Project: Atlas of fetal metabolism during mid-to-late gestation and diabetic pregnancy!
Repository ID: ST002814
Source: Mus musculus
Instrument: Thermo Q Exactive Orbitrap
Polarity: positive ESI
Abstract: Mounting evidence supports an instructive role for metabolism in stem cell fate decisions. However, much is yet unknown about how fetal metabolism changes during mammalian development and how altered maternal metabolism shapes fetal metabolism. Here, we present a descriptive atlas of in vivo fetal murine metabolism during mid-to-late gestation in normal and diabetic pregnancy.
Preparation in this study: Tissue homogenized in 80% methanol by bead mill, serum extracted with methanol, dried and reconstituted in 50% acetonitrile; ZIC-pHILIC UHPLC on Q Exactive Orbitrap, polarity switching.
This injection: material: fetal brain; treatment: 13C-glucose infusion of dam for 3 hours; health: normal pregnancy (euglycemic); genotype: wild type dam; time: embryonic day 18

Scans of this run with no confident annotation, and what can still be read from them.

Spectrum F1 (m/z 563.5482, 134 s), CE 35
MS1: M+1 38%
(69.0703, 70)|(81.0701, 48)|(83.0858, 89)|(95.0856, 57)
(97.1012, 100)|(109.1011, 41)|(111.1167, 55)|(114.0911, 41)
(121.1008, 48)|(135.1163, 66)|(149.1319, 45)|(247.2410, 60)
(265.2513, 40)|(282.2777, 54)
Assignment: Ion formula C36H71N2O2+; adduct and structure open. This scan alone may not settle the call.
Peak assignments: 69.0703: C5H9+; 81.0701: C6H9+; 83.0858: C6H11+; 95.0856: C7H11+; 97.1012: C7H13+; 109.1011: C8H13+; 111.1167: C8H15+; 114.0911: C6H12NO+; 121.1008: C9H13+; 135.1163: C10H15+; 149.1319: C11H17+; 247.2410: C18H31+; 265.2513: C18H33O+; 282.2777: C18H36NO+

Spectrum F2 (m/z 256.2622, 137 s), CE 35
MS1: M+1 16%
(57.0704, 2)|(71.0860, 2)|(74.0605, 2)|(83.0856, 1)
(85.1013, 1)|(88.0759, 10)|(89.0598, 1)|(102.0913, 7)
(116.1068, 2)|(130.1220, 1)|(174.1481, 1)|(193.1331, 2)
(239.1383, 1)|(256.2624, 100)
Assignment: [M+H]+ of C16H33NO; probably Palmitamide, CCCCCCCCCCCCCCCC(N)=O or a near isomer. Likely class: Fatty Acyls.
Peak assignments: 57.0704: C4H9+; 71.0860: C5H11+; 74.0605: C3H8NO+; 83.0856: C6H11+; 85.1013: C6H13+; 88.0759: C4H10NO+; 102.0913: C5H12NO+; 116.1068: C6H14NO+; 130.1220: C7H16NO+; 256.2624: C16H34NO+ (precursor)
Possible structures for C16H33NO [M+H]+ (probability): Palmitamide, CCCCCCCCCCCCCCCC(N)=O: 0.87; other: 0.13

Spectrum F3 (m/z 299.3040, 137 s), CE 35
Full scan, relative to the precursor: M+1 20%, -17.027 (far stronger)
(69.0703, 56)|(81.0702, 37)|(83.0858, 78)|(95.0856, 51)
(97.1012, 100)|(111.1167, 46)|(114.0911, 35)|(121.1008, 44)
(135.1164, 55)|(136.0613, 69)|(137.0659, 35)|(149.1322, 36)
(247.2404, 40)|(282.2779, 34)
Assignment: Tentative composition C18H39N2O+.
Peak assignments: 69.0703: C5H9+; 81.0702: C6H9+; 83.0858: C6H11+; 95.0856: C7H11+; 97.1012: C7H13+; 111.1167: C8H15+; 114.0911: C6H12NO+; 121.1008: C9H13+; 135.1164: C10H15+; 149.1322: C11H17+; 282.2779: C18H36NO+
Possible structures for C18H38N2O [M+H]+ (probability): 12-aminooctadecanamide, CCCCCCC(N)CCCCCCCCCCC(N)=O: 0.15; other: 0.85

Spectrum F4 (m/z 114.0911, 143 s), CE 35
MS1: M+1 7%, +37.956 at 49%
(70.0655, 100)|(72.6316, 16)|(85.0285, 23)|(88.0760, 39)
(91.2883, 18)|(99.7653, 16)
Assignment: Ion formula C6H12NO+; adduct and structure open.
Peak assignments: 70.0655: C4H8N+; 88.0760: C4H10NO+
Possible structures for C6H11NO [M+H]+ (probability): 2,4,5-trimethyl-2,5-dihydro-1,3-oxazole, CC1=NC(C)OC1C: 0.26; other: 0.74

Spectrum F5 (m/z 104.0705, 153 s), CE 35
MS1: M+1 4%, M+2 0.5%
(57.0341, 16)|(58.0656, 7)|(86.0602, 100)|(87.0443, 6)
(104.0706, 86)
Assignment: [M+H]+ of C4H9NO2; a weak lead is 3-aminoisobutanoic acid, CC(CN)C(=O)O or something close to it.
Peak assignments: 57.0341: C3H5O+; 58.0656: C3H8N+; 86.0602: C4H8NO+; 87.0443: C4H7O2+; 104.0706: C4H10NO2+ (precursor)
Possible structures for C4H9NO2 [M+H]+ (probability): 3-aminoisobutanoic acid, CC(CN)C(=O)O: 0.40; other: 0.60

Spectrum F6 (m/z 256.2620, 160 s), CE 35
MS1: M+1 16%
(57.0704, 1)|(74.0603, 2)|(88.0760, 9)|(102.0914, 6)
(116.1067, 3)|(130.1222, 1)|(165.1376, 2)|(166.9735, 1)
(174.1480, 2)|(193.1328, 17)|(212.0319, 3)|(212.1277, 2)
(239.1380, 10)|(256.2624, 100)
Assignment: [M+H]+ of C16H33NO; probably Palmitamide, CCCCCCCCCCCCCCCC(N)=O or a near isomer.

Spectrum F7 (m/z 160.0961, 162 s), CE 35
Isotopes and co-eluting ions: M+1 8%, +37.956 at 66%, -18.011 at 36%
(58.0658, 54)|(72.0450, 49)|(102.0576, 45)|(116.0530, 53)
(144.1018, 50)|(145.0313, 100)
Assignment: Tentative composition C7H14NO3+. Some main peaks are unassigned, so the spectrum may be mixed.

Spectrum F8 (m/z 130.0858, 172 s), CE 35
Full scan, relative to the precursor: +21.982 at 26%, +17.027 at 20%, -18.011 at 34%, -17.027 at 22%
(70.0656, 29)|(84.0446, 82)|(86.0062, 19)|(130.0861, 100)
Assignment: Ion C6H12NO2+, likely [M+H]+ of C6H11NO2; structure open.
Peak assignments: 70.0656: C4H8N+; 84.0446: C4H6NO+; 130.0861: C6H12NO2+ (precursor)

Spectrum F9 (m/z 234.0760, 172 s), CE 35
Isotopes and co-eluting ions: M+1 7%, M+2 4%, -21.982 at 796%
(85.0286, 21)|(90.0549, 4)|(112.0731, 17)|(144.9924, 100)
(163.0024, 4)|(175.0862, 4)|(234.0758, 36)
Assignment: [M+Na]+ of C7H17NO4S; best candidate, uncertain: C[N+](C)(CCO)CCCS(=O)(=O)[O-]. Likely class: Organic sulfonic acids and derivatives.
Peak assignments: 85.0286: C4H5O2+; 90.0549: C3H8NO2+; 112.0731: C4H11NNaO+; 144.9924: C3H6NaO3S+; 163.0024: C3H8NaO4S+; 234.0758: C7H17NNaO4S+ (precursor)
Possible structures for C7H17NO4S [M+Na]+ (probability): C[N+](C)(CCO)CCCS(=O)(=O)[O-]: 0.57; other: 0.43

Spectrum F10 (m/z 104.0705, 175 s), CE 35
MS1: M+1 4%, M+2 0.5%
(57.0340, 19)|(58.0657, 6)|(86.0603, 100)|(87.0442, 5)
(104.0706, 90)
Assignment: [M+H]+ of C4H9NO2; a weak lead is 3-aminoisobutanoic acid, CC(CN)C(=O)O or something close to it.
Peak assignments: 57.0340: C3H5O+; 58.0657: C3H8N+; 86.0603: C4H8NO+; 87.0442: C4H7O2+; 104.0706: C4H10NO2+ (precursor)
Possible structures for C4H9NO2 [M+H]+ (probability): 3-aminoisobutanoic acid, CC(CN)C(=O)O: 0.40; other: 0.60

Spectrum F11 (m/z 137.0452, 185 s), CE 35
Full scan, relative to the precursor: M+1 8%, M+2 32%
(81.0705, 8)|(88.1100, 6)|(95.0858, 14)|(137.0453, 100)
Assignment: Tentative composition C5H5N4O+.

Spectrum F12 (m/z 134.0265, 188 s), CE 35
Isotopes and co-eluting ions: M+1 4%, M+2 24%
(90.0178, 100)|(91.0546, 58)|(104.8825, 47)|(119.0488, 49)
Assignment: Tentative composition C4H8NO2S+. Some main peaks are unassigned, so the spectrum may be mixed.

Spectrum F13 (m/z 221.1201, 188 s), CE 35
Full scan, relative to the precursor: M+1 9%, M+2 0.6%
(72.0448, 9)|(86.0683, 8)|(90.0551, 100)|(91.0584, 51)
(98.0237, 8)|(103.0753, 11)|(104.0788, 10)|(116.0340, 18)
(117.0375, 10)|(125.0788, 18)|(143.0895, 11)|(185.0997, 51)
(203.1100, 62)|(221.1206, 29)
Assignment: Ion formula C9H18NO5+; adduct and structure open. What was isolated is the M+1 isotope of that ion.

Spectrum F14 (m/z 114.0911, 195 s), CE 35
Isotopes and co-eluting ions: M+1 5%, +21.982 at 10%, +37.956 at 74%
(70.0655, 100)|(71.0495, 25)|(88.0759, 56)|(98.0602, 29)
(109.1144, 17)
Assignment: Ion C6H12NO+, likely [M+H]+ of C6H11NO; structure open.
Peak assignments: 70.0655: C4H8N+; 71.0495: C4H7O+; 88.0759: C4H10NO+; 98.0602: C5H8NO+
Possible structures for C6H11NO [M+H]+ (probability): 2,4,5-trimethyl-2,5-dihydro-1,3-oxazole, CC1=NC(C)OC1C: 0.14; other: 0.86

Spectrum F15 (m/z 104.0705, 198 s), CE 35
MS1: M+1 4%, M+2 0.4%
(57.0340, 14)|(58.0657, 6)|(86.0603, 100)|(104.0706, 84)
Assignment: [M+H]+ of C4H9NO2; a weak lead is 3-aminoisobutanoic acid, CC(CN)C(=O)O or something close to it.
Peak assignments: 57.0340: C3H5O+; 58.0657: C3H8N+; 86.0603: C4H8NO+; 104.0706: C4H10NO2+ (precursor)
Possible structures for C4H9NO2 [M+H]+ (probability): 3-aminoisobutanoic acid, CC(CN)C(=O)O: 0.40; other: 0.60
